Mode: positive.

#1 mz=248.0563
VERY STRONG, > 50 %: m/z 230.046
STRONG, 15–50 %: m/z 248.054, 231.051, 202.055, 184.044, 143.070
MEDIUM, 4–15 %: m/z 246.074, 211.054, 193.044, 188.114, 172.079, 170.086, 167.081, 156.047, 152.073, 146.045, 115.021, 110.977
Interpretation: Mass differences fit H2O to 230.046. Low-mass fragments fit 143.070 C7H11O3+. No confident formula. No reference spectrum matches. Retention 0.8 min.

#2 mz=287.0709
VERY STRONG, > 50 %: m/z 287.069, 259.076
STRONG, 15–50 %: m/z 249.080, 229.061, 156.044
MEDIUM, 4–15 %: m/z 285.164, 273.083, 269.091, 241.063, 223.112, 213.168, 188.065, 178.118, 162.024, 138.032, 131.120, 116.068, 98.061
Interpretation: Mass differences fit CO to 259.076. Low-mass fragments fit 98.061 C5H8NO+. No confident formula. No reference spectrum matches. Retention 0.9 min.

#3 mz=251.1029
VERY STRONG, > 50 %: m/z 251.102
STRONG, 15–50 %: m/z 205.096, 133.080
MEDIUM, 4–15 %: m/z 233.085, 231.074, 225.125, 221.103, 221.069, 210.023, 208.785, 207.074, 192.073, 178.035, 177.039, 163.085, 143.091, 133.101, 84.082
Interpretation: Mass differences fit CH2O2 to 205.096. No confident formula. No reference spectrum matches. Retention 2.1 min.

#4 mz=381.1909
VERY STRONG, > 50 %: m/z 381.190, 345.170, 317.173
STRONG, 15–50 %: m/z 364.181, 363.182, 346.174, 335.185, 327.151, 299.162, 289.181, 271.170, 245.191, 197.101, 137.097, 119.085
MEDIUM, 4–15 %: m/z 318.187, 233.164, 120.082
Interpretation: Mass differences fit 2 H2O to 345.170, CH2O2 to 335.185. Low-mass fragments fit 119.085 C9H11+. No confident formula. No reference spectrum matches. Retention 2.6 min.

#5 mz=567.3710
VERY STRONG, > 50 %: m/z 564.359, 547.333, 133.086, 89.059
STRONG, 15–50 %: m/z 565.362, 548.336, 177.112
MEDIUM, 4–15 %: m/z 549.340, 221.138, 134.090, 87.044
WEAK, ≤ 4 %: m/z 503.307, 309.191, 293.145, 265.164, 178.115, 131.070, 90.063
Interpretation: Low-mass fragments fit 89.059 C4H9O2+, 87.044 C4H7O2+. Commonly read as 89.059 (polyethylene glycol unit), though other structures fit. No confident formula. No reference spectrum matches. Retention 2.9 min.

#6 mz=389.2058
VERY STRONG, > 50 %: m/z 389.208 [precursor], 206.118 [C12H16NO2+], 156.102 [C8H14NO2+]
STRONG, 15–50 %: m/z 160.112 [C11H14N+]
MEDIUM, 4–15 %: m/z 343.207, 221.139, 207.122, 177.112, 161.117, 157.104, 134.097 [C9H12N+], 133.085, 117.069 [C9H9+], 103.039 [C4H7O3+], 102.066, 102.056 [C4H8NO2+], 89.059
WEAK, ≤ 4 %: m/z 110.097 [C7H12N+]
Interpretation: [M+H]+ of C21H28N2O5; a weak lead is CC(NC(CCc1ccccc1)C(=O)O)C(=O)N1C(C(=O)O)CC2CCCC21 or something close to it. Likely class: Carboxylic acids and derivatives. Estimated probability 0.69. Retention 3.2 min.
Possible structures for C21H28N2O5 [M+H]+ (probability): CC(NC(CCc1ccccc1)C(=O)O)C(=O)N1C(C(=O)O)CC2CCCC21, p=0.69 | zabiciprilat, CC(NC(CCc1ccccc1)C(=O)O)C(=O)N1C2CCC(CC2)C1C(=O)O, p=0.10 | none of these, p=0.21

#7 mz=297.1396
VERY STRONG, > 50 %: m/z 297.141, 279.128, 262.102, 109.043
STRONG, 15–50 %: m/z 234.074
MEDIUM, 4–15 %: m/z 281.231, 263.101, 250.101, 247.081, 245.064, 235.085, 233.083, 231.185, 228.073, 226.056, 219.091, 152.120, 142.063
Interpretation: Ion formula C18H18FN2O+; adduct and structure open. Retention 3.6 min.

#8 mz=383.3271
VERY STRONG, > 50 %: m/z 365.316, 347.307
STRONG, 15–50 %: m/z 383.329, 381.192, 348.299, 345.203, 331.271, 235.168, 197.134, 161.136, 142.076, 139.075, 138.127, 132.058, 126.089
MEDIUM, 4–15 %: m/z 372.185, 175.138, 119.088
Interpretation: Best ion formula, uncertain: C22H43N2O3+. Much of the strong signal is not assigned to this ion. Retention 4.0 min.

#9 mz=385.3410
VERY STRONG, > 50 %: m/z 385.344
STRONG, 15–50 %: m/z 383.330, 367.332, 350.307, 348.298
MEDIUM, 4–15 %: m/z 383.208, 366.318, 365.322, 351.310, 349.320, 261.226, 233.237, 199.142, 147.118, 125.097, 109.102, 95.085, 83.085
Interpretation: Mass differences fit 2 H2O to 349.320. Low-mass fragments fit 95.085 C7H11+, 83.085 C6H11+. No confident formula. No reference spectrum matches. Retention 4.3 min.

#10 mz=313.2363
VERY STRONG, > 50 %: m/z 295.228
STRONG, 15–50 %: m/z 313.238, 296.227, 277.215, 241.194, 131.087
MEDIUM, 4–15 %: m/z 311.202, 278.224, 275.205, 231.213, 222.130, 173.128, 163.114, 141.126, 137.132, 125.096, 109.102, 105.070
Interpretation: Ion formula C18H33O4+; adduct and structure open. This scan alone may not settle the call. Retention 4.5 min.

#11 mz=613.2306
VERY STRONG, > 50 %: m/z 613.229 [precursor], 570.178 [C30H28FN2NaO7+•]
STRONG, 15–50 %: m/z 571.180, 462.133, 423.111 [C24H17FN2NaO3+]
MEDIUM, 4–15 %: m/z 611.327, 610.220, 572.190, 553.214 [C33H30FN2O5+ (H5NaO2 lost)], 534.311, 505.131, 479.204 [C26H32NaO7+], 477.191 [C28H29O7+], 463.130, 424.127, 285.240, 144.075, 87.044 [C4H7O2+]
Interpretation: Best ion formula, uncertain: C33H35FN2NaO7+. This ion alone may not settle the call. Estimated probability 0.72. Retention 4.6 min.

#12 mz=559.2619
VERY STRONG, > 50 %: m/z 559.260 [precursor], 557.244, 440.225
STRONG, 15–50 %: m/z 466.202, 441.230, 438.209, 308.148, 292.151, 276.118 [C19H15FN+], 250.102 [C17H13FN+]
MEDIUM, 4–15 %: m/z 436.197, 362.156 [C23H21FNO2+], 306.125, 294.130, 280.151, 277.120, 251.104, 238.101
Interpretation: Ion C33H36FN2O5+, likely [M+H]+ of C33H35FN2O5; structure open. Likely class: Pyrroles. Estimated probability 0.86. Retention 5.2 min.

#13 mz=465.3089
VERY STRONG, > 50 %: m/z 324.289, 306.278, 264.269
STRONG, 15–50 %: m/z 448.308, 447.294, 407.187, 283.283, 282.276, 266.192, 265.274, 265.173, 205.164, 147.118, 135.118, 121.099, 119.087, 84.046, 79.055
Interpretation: Tentatively the lipid PE-Cer 20:1;O2 (C22H45N2O6P, [M+H]+). Retention 5.3 min.

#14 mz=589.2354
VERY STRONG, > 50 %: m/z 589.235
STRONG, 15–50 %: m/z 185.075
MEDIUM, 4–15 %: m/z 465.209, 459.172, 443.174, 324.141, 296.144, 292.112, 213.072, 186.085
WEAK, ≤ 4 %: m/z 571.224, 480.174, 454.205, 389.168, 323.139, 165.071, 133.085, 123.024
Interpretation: Mass differences fit H2O to 571.224. No confident formula. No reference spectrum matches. Retention 5.4 min.

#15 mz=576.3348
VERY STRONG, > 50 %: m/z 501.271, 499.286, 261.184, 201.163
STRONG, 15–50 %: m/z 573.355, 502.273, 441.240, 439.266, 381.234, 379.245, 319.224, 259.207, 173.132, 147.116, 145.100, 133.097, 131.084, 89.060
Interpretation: No confident formula. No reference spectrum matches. Retention 5.5 min.

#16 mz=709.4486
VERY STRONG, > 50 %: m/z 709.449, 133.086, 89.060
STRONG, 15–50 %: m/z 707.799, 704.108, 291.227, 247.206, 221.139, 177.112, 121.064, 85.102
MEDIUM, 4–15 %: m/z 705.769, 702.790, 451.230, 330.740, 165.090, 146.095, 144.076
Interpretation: Low-mass fragments fit 144.076 C5H10N3O2+, 89.060 C4H9O2+. Commonly read as 89.060 (polyethylene glycol unit), though other structures fit. No confident formula. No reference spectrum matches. Retention 6.1 min.

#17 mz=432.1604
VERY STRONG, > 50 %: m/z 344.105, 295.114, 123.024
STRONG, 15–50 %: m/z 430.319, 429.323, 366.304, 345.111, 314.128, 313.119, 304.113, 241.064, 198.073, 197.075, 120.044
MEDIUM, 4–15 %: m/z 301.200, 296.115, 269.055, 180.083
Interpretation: Best ion formula, uncertain: C26H23FNO4+. Retention 6.5 min.

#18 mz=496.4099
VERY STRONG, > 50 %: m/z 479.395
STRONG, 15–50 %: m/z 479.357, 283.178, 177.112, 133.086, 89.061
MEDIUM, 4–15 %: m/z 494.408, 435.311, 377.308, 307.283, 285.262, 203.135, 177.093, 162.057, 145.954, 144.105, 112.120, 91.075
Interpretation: Low-mass fragments fit 91.075 C4H11O2+. No confident formula. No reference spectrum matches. Retention 7.3 min.

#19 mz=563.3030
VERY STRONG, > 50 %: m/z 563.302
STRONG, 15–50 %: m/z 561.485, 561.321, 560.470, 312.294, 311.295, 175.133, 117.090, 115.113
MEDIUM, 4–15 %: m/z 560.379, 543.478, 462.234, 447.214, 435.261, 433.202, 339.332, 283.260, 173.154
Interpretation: Low-mass fragments fit 173.154 C10H21O2+. No confident formula. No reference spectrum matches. Retention 8.6 min.

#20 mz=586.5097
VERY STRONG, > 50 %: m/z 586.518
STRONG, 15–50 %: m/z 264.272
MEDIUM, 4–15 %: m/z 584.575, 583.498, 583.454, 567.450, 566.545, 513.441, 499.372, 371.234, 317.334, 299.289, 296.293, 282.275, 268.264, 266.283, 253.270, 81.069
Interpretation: No confident formula. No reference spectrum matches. Retention 10.0 min.

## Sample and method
Sample origin: Homo sapiens
Acquired on: maXis
Study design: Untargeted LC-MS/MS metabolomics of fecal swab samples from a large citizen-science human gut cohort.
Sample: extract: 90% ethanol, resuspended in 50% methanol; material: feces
Study: AmericanGut3K dataset
